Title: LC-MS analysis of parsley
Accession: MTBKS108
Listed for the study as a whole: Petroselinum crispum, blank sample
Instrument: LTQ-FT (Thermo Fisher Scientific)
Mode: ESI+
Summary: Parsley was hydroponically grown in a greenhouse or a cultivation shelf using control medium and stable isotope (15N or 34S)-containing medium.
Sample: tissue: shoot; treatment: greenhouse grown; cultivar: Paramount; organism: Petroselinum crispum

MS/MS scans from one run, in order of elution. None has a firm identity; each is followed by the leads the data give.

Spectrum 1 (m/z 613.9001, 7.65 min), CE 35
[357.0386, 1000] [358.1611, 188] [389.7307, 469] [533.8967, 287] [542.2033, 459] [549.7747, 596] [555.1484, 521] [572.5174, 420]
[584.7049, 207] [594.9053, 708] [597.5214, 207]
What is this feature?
Reads as inorganic or metal-containing ion. (p = 0.65) The spectrum may be mixed.

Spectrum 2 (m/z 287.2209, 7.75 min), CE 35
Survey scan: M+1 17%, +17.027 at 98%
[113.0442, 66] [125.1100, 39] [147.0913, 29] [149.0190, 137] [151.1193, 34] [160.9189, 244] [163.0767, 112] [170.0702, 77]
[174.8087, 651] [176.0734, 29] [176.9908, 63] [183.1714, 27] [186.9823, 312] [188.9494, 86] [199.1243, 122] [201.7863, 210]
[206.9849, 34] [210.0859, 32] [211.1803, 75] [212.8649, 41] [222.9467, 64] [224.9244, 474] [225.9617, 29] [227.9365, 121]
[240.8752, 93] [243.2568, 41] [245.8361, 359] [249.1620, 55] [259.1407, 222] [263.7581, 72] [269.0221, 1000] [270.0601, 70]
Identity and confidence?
Tentative composition C16H31O4+. This scan alone may not settle the call. Much of the strong signal is not assigned to this ion.

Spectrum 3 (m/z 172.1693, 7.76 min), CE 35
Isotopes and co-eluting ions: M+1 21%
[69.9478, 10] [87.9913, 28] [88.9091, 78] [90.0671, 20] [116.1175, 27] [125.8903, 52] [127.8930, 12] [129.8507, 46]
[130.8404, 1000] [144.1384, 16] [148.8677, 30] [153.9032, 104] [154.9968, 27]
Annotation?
Tentative composition C10H22NO+. This scan alone may not settle the call. Much of the strong signal is not assigned to this ion.

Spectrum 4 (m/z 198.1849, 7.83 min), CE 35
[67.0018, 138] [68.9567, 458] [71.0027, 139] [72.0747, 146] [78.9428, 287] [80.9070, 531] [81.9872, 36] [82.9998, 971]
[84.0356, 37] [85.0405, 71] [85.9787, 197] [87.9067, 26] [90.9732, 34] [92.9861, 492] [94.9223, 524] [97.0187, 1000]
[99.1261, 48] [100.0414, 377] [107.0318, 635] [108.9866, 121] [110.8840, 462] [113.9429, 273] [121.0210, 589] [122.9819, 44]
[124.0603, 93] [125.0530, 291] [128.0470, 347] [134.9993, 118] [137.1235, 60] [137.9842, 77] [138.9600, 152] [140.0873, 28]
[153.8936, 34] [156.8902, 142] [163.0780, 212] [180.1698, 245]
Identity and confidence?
Tentative composition C12H24NO+. This scan alone may not settle the call. Much of the strong signal is not assigned to this ion.

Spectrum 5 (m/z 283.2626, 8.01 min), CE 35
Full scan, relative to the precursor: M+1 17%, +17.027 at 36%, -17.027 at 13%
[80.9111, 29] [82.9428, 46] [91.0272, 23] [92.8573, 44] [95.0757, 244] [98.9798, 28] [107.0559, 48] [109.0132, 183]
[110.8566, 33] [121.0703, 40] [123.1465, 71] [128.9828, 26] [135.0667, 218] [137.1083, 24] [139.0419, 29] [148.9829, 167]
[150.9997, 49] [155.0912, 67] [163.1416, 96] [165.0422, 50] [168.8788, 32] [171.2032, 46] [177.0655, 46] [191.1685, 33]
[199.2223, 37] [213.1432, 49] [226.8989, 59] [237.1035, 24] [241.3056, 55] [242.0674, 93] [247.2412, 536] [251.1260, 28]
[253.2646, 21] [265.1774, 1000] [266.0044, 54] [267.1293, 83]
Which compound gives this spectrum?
Tentative composition C18H35O2+. Much of the strong signal is not assigned to this ion.

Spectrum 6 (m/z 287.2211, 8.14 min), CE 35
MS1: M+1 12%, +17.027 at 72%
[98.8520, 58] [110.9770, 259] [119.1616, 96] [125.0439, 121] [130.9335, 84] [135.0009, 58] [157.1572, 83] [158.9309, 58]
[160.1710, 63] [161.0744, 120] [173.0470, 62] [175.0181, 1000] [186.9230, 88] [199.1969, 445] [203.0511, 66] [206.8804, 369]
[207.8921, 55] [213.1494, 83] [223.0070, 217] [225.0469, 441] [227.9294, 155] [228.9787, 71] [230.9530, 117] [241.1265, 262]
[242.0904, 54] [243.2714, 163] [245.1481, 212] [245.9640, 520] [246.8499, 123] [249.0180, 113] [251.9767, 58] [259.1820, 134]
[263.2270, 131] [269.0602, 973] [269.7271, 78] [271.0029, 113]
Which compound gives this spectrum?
Tentative composition C16H31O4+. This scan alone may not settle the call. Much of the strong signal is not assigned to this ion.

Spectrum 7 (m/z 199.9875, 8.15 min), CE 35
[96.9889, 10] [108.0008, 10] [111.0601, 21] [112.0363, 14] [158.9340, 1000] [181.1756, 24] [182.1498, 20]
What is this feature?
Reads as inorganic or metal-containing ion. This scan alone may not settle the call. (p = 0.78)

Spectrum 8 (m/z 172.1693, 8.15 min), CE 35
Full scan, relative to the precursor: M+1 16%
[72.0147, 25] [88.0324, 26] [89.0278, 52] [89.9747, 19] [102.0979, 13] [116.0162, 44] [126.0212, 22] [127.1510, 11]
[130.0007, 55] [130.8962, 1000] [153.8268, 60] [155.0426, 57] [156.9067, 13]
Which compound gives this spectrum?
Tentative composition C10H22NO+. Much of the strong signal is not assigned to this ion.

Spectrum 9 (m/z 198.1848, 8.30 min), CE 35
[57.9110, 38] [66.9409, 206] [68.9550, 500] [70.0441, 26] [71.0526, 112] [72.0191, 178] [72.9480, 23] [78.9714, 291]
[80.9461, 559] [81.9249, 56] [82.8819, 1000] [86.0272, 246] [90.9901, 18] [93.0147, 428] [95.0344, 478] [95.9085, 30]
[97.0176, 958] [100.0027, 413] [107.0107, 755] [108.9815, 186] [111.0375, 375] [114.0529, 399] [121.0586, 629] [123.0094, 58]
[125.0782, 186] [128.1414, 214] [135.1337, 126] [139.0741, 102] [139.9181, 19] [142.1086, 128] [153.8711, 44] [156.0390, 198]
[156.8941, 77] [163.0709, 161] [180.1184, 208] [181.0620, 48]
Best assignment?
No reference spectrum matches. No formula scored well.

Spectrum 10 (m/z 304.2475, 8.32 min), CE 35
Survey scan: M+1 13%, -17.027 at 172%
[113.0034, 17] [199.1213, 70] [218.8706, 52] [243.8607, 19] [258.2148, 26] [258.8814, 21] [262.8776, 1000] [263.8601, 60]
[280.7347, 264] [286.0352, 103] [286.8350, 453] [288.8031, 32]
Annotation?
Tentative composition C16H34NO4+. Another ion of the same compound would help confirm this. Much of the strong signal is not assigned to this ion.

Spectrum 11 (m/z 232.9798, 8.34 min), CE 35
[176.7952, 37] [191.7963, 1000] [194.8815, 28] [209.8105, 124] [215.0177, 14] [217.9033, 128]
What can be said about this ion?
Reads as inorganic or metal-containing ion. This scan alone may not settle the call. (p = 0.78)

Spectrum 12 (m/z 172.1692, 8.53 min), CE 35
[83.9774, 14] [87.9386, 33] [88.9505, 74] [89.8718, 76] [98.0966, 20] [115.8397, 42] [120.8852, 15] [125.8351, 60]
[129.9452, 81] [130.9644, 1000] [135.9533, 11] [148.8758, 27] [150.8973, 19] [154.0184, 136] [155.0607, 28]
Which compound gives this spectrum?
Tentative composition C10H22NO+. This scan alone may not settle the call. Much of the strong signal is not assigned to this ion.

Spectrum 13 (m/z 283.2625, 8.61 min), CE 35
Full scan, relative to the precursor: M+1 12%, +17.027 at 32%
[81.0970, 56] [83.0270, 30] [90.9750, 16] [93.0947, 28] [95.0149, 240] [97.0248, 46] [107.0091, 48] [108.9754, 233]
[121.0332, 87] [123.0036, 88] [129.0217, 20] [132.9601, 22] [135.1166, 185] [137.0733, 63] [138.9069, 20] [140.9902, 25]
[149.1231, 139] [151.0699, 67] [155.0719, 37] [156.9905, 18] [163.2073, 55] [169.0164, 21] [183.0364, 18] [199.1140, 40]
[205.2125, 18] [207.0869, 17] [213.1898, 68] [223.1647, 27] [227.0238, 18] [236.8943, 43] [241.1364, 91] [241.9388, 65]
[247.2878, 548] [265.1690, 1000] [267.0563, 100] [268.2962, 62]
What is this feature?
Tentative composition C18H35O2+. This scan alone may not settle the call. Much of the strong signal is not assigned to this ion.

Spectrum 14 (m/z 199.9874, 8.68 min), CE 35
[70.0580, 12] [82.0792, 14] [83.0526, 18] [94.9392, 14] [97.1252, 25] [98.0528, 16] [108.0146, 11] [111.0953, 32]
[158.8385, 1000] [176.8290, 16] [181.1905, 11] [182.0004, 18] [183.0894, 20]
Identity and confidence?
Reads as inorganic or metal-containing ion. This scan alone may not settle the call. (p = 0.78)

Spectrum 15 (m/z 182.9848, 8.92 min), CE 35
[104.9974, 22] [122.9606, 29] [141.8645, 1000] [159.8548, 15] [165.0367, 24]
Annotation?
Reads as inorganic or metal-containing ion. (p = 0.65)

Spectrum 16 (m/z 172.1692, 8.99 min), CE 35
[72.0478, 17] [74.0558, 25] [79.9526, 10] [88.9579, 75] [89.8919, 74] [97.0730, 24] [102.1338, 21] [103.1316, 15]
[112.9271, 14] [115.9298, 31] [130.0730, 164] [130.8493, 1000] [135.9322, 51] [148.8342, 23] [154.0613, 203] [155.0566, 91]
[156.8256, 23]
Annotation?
Tentative composition C10H22NO+. Much of the strong signal is not assigned to this ion. The spectrum may be mixed.
